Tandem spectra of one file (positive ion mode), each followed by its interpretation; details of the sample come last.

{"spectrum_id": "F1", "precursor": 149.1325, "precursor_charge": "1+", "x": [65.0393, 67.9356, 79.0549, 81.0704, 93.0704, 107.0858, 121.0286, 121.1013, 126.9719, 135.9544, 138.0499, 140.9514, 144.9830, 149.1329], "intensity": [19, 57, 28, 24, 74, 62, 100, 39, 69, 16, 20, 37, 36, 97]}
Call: Composition C11H17+; not identified further. A better scan would help confirm this. RT = 7.4 min

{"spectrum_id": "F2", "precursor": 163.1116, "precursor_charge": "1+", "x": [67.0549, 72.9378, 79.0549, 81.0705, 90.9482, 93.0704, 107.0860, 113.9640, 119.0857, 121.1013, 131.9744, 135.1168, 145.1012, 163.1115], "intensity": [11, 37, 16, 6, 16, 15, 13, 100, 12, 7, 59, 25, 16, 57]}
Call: Tentative composition C11H15O+. Some main peaks are unassigned, so the spectrum may be mixed. RT = 7.6 min

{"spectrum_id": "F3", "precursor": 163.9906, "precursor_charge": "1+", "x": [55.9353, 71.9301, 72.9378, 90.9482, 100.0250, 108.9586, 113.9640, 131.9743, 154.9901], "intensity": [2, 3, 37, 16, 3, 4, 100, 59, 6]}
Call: Reads as inorganic or metal-containing ion. Confidence 0.80. RT = 7.6 min

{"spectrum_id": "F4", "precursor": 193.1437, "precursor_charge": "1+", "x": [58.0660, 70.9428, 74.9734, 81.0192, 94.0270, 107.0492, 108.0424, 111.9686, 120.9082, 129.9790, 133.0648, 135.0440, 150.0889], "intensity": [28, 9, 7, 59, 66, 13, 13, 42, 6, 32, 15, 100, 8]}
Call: No formula scored well. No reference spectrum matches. RT = 7.6 min

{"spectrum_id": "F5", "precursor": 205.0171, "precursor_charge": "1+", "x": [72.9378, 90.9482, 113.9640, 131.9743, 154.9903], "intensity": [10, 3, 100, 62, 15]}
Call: Reads as inorganic or metal-containing ion. Confidence 0.80. RT = 7.3 min

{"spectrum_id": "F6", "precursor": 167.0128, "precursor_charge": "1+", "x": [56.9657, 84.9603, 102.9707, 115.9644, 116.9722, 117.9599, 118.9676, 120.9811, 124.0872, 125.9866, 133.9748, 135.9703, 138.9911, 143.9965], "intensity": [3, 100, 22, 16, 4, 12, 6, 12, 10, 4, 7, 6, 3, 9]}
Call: Reads as inorganic or metal-containing ion. Confidence 0.80. RT = 7.2 min

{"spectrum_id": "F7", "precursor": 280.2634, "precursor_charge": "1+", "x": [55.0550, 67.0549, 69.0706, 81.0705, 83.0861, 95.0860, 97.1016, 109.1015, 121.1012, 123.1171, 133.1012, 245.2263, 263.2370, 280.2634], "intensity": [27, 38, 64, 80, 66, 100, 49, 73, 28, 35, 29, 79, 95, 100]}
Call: A weak lead: FA 18:2 amide, C18H33NO, [M+H]+. Confidence 0.59. RT = 7.3 min.
Peak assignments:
- 280.2634 = C18H34NO+ (precursor)
- 263.2370 = C18H31O+
- 245.2263 = C18H29+
- 133.1012 = C10H13+
- 123.1171 = C9H15+
- 121.1012 = C9H13+
- 109.1015 = C8H13+
- 97.1016 = C7H13+
- 95.0860 = C7H11+
- 83.0861 = C6H11+
- 81.0705 = C6H9+
- 69.0706 = C5H9+
- 67.0549 = C5H7+
- 55.0550 = C4H7+

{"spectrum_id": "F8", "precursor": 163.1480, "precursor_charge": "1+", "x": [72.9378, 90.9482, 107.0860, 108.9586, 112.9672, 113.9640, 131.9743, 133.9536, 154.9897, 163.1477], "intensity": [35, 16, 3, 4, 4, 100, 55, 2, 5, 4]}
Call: Tentative composition C12H19+. May be an in-source fragment. Some main peaks are unassigned, so the spectrum may be mixed. RT = 7.4 min

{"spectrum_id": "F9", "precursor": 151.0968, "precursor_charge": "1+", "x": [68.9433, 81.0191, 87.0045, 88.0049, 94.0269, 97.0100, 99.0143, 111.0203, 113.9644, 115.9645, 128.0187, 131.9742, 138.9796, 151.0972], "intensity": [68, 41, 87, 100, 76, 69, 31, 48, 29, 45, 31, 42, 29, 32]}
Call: Composition C6H15O4+; not identified further. A better scan would help confirm this. Some main peaks are unassigned, so the spectrum may be mixed. RT = 7.2 min

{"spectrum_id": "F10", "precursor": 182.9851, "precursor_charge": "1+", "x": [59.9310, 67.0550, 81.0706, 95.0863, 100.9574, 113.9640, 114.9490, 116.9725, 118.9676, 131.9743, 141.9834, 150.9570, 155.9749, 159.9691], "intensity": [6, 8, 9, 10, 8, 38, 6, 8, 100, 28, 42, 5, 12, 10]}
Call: Reads as inorganic or metal-containing ion. Confidence 0.80. RT = 7.6 min

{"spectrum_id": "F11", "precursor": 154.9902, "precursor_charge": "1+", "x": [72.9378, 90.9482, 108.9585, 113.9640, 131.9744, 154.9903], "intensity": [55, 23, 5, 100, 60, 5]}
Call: Reads as inorganic or metal-containing ion. Confidence 0.80. RT = 7.6 min

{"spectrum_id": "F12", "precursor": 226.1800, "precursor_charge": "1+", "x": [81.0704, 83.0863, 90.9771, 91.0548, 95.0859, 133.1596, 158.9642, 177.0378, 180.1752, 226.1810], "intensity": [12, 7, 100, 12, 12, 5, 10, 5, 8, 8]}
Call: Tentative composition C13H24NO2+. Some main peaks are unassigned, so the spectrum may be mixed. RT = 7.6 min

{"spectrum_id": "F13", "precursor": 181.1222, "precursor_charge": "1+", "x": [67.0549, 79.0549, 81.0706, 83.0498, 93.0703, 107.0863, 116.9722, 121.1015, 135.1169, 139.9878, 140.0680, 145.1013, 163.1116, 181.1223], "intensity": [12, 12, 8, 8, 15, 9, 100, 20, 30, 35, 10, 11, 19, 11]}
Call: Composition C11H17O2+; not identified further. Some main peaks are unassigned, so the spectrum may be mixed. RT = 7.6 min

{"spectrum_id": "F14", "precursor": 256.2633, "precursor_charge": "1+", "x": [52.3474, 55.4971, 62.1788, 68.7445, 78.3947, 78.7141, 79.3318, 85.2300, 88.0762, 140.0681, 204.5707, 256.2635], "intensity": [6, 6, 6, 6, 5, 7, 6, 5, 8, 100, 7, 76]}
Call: Composition C16H34NO+; not identified further. A better scan would help confirm this. Some main peaks are unassigned, so the spectrum may be mixed. RT = 7.5 min

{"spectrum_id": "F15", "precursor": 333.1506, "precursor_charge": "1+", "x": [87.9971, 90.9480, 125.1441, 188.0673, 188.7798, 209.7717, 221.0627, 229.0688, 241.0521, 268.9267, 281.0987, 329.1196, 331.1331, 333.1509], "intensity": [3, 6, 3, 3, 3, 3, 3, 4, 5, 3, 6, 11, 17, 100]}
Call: Likely iron adduct ion: FeC16H27N3O+. A better scan would help confirm this. Confidence 0.69. RT = 7.5 min

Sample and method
Organism: Rattus norvegicus
MS platform: Q Exactive
Study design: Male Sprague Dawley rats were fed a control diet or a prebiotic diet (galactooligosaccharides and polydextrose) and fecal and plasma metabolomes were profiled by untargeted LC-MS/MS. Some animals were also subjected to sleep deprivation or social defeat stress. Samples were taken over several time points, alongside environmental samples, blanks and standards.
Sample: extract: methanol-water methanol-water (4:1); material: blood plasma; method: C18 reverse phase, positive mode, Q Exactive; sleep: sleep deprivation; strain: Sprague Dawley; latitude and longitude as deposited: 42.06 N, 87.67 W; treatment: control diet; time: time point 4
Dataset: ONR Primary - Stool and Plasma
